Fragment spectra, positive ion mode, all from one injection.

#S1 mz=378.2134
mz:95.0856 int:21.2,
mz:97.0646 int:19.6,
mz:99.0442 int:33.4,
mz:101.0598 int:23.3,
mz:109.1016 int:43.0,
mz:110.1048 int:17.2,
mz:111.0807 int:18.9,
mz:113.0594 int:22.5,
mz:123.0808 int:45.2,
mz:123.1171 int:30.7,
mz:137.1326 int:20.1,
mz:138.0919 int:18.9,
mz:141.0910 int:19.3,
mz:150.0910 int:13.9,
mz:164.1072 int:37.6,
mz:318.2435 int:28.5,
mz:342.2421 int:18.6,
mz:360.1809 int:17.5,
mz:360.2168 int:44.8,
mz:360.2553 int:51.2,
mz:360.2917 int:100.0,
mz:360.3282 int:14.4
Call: Low-mass fragments fit 138.0919 C8H12NO+, 137.1326 C10H17+, 123.1171 C9H15+, 123.0808 C8H11O+, 111.0807 C7H11O+, 109.1016 C8H13+, 99.0442 C5H7O2+, 95.0856 C7H11+. RT = 32.7 min

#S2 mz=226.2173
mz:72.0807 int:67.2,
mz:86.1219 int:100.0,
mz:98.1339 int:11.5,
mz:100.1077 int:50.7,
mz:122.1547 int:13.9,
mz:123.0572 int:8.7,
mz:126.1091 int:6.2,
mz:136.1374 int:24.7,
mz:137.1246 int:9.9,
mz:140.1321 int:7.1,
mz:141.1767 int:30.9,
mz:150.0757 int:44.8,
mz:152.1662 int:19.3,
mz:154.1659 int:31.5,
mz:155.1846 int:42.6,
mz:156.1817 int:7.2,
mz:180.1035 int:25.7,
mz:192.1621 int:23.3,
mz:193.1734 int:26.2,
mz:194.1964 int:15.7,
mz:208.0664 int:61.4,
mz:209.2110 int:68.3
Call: Tentative composition C14H28NO+. This scan alone may not settle the call. Much of the strong signal is not assigned to this ion. RT = 32.6 min

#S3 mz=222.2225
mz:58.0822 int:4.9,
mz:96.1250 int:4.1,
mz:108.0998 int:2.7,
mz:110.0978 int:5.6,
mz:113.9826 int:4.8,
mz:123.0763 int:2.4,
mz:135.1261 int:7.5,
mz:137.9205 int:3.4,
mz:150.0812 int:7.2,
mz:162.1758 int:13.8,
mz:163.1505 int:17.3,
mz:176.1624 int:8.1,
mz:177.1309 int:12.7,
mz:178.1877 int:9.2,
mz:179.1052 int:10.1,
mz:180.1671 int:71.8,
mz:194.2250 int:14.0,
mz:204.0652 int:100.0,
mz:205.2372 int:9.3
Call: Tentative composition C15H28N+. This scan alone may not settle the call. Much of the strong signal is not assigned to this ion. RT = 32.7 min

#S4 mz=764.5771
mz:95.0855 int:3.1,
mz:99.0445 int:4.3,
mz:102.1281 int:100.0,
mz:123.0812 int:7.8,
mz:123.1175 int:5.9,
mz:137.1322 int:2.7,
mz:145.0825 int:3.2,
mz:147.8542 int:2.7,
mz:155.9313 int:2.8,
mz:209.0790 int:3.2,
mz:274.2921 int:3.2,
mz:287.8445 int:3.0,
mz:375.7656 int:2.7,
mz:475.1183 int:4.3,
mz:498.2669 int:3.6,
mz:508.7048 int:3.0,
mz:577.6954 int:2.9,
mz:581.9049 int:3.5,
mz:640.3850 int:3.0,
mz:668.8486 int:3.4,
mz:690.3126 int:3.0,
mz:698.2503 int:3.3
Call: Low-mass fragments fit 123.1175 C9H15+, 123.0812 C8H11O+, 102.1281 C6H16N+. RT = 32.6 min

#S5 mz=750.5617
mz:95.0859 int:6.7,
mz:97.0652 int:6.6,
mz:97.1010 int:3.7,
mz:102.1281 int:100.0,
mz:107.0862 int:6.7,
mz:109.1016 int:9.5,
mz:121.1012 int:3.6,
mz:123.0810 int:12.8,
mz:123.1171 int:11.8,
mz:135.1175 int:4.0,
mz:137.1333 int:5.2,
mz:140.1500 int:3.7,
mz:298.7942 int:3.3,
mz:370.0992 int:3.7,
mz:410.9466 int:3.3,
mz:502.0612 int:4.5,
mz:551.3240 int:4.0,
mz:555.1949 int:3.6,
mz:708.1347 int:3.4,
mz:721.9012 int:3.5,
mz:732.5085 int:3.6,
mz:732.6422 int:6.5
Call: Low-mass fragments fit 137.1333 C10H17+, 123.1171 C9H15+, 123.0810 C8H11O+, 109.1016 C8H13+, 107.0862 C8H11+, 102.1281 C6H16N+, 97.0652 C6H9O+, 95.0859 C7H11+. RT = 32.7 min

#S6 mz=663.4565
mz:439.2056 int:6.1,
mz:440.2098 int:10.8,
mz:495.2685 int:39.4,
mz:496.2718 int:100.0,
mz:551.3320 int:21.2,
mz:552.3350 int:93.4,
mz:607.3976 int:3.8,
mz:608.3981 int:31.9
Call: Likely Tris(2,4-di-tert-butylphenyl)phosphate, CC(C)(C)c1ccc(OP(=O)(Oc2ccc(C(C)(C)C)cc2C(C)(C)C)Oc2ccc(C(C)(C)C)cc2C(C)(C)C)c(C(C)(C)C)c1 (C42H63O4P, [M+H]+). RT = 32.6 min

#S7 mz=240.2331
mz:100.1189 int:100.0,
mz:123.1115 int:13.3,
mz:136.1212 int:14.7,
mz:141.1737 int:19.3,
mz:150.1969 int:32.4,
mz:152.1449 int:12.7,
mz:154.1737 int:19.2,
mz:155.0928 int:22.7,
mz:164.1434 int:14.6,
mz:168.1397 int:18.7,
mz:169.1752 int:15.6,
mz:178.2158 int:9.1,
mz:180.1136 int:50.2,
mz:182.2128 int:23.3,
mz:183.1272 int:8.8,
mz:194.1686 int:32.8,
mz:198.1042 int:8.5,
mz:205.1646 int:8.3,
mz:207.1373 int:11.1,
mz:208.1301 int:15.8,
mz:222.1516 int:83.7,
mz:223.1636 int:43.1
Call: Ion formula C15H30NO+; adduct and structure open. This scan alone may not settle the call. Much of the strong signal is not assigned to this ion. RT = 32.7 min

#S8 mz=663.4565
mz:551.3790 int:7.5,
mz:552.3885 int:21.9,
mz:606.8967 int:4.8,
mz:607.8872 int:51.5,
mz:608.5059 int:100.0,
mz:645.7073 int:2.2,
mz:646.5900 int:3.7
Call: Ion formula C42H64O4P+; adduct and structure open. This scan alone may not settle the call. Much of the strong signal is not assigned to this ion. RT = 32.7 min

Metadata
Source: Homo sapiens
Acquired on: LTQ Orbitrap Velos
Preparation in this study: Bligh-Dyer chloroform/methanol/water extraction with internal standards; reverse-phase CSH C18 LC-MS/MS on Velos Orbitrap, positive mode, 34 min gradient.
Time: 24 h
Strain: HEK293T-ACE2
Treatment: SARS-CoV-2 infection (USA-WA1/2020)
Material: cells
Dataset: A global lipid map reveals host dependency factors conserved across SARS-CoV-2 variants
